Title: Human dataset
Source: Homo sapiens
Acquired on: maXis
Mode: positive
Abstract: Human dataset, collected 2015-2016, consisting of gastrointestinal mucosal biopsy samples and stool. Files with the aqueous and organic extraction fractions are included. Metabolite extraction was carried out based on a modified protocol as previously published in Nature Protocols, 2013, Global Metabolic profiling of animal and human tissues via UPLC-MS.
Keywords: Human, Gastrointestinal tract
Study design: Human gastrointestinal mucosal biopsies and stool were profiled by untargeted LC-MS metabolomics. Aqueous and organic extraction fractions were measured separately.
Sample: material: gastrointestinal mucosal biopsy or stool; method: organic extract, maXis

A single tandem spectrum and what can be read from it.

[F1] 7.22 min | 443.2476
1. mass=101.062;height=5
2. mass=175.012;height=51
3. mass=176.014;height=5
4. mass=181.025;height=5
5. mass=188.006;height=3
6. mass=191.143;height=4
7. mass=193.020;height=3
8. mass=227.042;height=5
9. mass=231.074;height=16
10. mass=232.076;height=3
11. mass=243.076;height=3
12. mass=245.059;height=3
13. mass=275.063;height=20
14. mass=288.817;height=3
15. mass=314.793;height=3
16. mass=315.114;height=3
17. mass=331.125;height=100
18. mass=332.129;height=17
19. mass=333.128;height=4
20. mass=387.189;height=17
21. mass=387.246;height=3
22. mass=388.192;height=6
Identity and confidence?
Tentative composition C21H41NaO6P+. This ion alone may not settle the call.
Peak assignments: 387.189: C17H33NaO6P+; 331.125: C13H25NaO6P+; 275.063: C9H17NaO6P+; 231.074: C8H17NaO4P+; 227.042: C8H13NaO4P+; 191.143: C13H19O+; 175.012: C4H9NaO4P+
